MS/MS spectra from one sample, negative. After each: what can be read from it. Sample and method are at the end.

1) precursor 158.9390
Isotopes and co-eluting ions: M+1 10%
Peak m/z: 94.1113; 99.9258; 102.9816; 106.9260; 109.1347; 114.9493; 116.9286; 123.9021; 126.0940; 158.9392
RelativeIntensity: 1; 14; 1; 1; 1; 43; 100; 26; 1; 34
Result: Likely inorganic or metal-containing ion. tR 260 s.

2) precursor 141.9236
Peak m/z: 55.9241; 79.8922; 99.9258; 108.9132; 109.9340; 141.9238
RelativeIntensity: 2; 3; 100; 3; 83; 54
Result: Likely inorganic or metal-containing ion. A better scan would help confirm this. tR 260 s.

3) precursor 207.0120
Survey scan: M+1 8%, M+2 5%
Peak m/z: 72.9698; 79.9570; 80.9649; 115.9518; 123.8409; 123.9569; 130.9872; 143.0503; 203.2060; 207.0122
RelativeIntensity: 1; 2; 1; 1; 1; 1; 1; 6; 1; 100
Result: Tentatively 2-Naphthalenesulfonic acid, O=S(=O)(O)c1ccc2ccccc2c1 (C10H8O3S, [M-H]-). Likely class: Naphthalenes. A better scan would help confirm this. tR 266 s.
Candidates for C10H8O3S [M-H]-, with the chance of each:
2-Naphthalenesulfonic acid, O=S(=O)(O)c1ccc2ccccc2c1: 0.53
1-naphthalenesulfonate, O=S(=O)(O)c1cccc2ccccc12: 0.35
not listed: 0.12
Peaks:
80.9649 = HO3S-
143.0503 = C10H7O-
207.0122 = C10H7O3S- (precursor)

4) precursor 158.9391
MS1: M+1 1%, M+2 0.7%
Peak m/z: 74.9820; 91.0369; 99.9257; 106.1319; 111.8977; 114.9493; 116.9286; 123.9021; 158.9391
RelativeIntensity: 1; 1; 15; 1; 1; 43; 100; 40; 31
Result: Likely inorganic or metal-containing ion. tR 274 s.

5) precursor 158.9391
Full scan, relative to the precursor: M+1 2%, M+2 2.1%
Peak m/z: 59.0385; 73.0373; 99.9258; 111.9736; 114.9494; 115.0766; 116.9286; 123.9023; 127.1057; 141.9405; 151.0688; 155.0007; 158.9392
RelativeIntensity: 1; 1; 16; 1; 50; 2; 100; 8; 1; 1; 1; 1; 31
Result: Likely inorganic or metal-containing ion. tR 282 s.

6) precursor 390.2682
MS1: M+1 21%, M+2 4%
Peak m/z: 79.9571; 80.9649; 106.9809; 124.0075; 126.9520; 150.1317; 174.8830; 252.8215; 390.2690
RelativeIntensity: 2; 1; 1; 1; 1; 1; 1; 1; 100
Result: Tentatively Tau-C18:0, CCCCCCCCCCCCCCCCCC(=O)NCCS(=O)(=O)O or a related isomer (C20H41NO4S, [M-H]-). tR 284 s.
Candidates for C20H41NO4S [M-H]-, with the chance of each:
Tau-C18:0, CCCCCCCCCCCCCCCCCC(=O)NCCS(=O)(=O)O: 0.57
not listed: 0.43
Peaks:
80.9649 = HO3S-
106.9809 = C2H3O3S-
124.0075 = C2H6NO3S-
390.2690 = C20H40NO4S- (precursor)

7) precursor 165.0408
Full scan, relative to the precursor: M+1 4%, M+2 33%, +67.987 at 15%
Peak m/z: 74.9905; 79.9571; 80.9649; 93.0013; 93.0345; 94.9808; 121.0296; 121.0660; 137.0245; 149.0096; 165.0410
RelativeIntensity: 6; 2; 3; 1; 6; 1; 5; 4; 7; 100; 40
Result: Candidate ion formulas, none certain: C6H13OS2- (45% of fragment height). If right, neutral C6H14OS2, [M-H]-. Under C6H13OS2-: main product ions: 149.0096 C5H9OS2-, 74.9905 C2H3OS-. tR 285 s.

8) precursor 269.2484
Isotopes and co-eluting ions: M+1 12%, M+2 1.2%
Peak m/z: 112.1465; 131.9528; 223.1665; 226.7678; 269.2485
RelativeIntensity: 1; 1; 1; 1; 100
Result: Tentative composition C17H33O2-. tR 285 s.

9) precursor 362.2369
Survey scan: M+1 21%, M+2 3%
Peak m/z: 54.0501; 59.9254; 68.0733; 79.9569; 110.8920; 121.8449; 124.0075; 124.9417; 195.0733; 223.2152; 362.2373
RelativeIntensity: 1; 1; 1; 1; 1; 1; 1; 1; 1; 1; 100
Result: Composition C18H36NO4S-; not identified further. A better scan would help confirm this. tR 289 s.

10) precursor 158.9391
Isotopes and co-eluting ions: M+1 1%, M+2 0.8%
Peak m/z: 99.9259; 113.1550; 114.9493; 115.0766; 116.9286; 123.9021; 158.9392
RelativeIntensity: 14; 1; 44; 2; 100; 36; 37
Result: Likely inorganic or metal-containing ion. tR 289 s.

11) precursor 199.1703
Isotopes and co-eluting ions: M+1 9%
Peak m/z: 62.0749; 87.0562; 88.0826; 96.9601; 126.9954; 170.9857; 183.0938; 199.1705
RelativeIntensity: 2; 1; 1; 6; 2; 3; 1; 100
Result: Tentative composition C12H23O2-. tR 290 s.

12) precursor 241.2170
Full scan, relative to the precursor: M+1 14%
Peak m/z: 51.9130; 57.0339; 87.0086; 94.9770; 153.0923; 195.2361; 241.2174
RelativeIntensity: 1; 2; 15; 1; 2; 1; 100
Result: Tentative composition C15H29O2-. A better scan would help confirm this. tR 302 s.

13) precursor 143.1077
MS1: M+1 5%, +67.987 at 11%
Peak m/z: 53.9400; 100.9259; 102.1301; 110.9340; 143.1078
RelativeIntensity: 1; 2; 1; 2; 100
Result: Composition C8H15O2-; not identified further. tR 303 s.

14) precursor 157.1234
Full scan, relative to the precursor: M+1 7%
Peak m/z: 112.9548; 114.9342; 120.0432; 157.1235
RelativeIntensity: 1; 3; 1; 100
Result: Tentative composition C9H17O2-. tR 307 s.

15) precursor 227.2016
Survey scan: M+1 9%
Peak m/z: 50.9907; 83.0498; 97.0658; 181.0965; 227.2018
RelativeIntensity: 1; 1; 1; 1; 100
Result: Ion C14H27O2-, likely [M-H]- of C14H28O2; structure open. tR 309 s.
Candidates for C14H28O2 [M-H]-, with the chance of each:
Hexyl octanoate, CCCCCCCC(=O)OCCCCCC: 0.26
2,10-dimethyldodecanoic acid, CCC(C)CCCCCCCC(C)C(=O)O: 0.04
4,11-dimethyldodecanoic acid, CC(C)CCCCCCC(C)CCC(=O)O: 0.03
not listed: 0.67
Peaks:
83.0498 = C5H7O-
97.0658 = C6H9O-
227.2018 = C14H27O2- (precursor)

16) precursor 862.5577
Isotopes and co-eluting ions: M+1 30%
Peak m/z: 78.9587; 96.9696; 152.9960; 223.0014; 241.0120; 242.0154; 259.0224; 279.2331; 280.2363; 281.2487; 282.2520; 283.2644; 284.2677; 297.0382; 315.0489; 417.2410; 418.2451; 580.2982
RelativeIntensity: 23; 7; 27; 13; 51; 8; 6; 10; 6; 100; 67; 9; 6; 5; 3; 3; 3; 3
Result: Likely the lipid PI 36:2 (C45H83O13P, [M-H]-). The selected precursor is its M+1 isotope peak. tR 326 s.

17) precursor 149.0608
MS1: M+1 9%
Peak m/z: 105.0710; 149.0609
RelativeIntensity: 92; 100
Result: Ion C9H9O2-, likely [M-H]- of C9H10O2; structure open. A better scan would help confirm this. tR 328 s.
Candidates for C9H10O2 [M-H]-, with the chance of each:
2,4-dimethylbenzoic acid, Cc1ccc(C(=O)O)c(C)c1: 0.11
Hydratropic acid, CC(C(=O)O)c1ccccc1: 0.08
3,4-Dimethylbenzoic acid, Cc1ccc(C(=O)O)cc1C: 0.04
2,5-dimethylbenzoic acid, Cc1ccc(C)c(C(=O)O)c1: 0.03
not listed: 0.74
Peaks:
105.0710 = C8H9-
149.0609 = C9H9O2- (precursor)

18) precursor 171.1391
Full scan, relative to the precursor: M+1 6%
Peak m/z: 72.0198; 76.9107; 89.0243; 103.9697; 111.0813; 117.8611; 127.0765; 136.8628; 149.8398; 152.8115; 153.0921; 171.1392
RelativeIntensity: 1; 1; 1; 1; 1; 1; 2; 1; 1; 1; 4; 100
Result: Tentative composition C10H19O2-. tR 338 s.

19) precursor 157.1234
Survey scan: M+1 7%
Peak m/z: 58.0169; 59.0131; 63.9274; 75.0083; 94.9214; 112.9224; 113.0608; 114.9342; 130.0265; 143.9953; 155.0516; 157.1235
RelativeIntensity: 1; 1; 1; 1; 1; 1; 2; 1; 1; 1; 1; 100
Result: Ion C9H17O2-, likely [M-H]- of C9H18O2; structure open. tR 343 s.

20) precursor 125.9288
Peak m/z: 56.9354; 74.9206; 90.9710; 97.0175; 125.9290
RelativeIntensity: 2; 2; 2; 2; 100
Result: Likely inorganic or metal-containing ion. The spectrum may be mixed. tR 361 s.

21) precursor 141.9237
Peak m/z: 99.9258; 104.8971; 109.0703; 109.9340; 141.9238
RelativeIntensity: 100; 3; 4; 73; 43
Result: Likely inorganic or metal-containing ion. tR 363 s.

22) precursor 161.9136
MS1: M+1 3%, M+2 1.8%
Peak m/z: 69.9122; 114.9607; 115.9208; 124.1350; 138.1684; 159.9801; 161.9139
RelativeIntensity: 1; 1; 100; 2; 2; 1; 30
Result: Likely inorganic or metal-containing ion. tR 368 s.

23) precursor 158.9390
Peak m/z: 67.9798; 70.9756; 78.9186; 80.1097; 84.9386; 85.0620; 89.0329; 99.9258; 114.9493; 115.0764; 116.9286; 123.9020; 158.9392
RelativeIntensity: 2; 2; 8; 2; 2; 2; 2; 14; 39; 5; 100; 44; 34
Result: Likely inorganic or metal-containing ion. tR 369 s.

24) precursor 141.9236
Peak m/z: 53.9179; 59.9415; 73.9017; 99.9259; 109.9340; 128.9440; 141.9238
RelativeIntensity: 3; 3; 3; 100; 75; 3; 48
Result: Likely inorganic or metal-containing ion. tR 371 s.

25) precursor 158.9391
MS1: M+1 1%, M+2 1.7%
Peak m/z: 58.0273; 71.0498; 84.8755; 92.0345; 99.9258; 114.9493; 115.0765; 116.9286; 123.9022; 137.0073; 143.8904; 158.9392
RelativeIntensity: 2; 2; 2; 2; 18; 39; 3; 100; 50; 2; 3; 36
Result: Likely inorganic or metal-containing ion. tR 376 s.

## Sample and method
Organism: Mus musculus
MS platform: Thermo Exactive Plus Orbitrap
Preparation in this study: BMDMs stimulated 9 h, harvested in cold saline; three-phase chloroform/methanol/water extraction, aqueous phase dried; HILIC amide column, Q Exactive Orbitrap, positive and negative mode, data-dependent MS2.
Treatment: cystine starvation
Material: bone marrow-derived macrophages
Time: 9 h
Genotype: wild type
Method: HILIC, negative mode
Data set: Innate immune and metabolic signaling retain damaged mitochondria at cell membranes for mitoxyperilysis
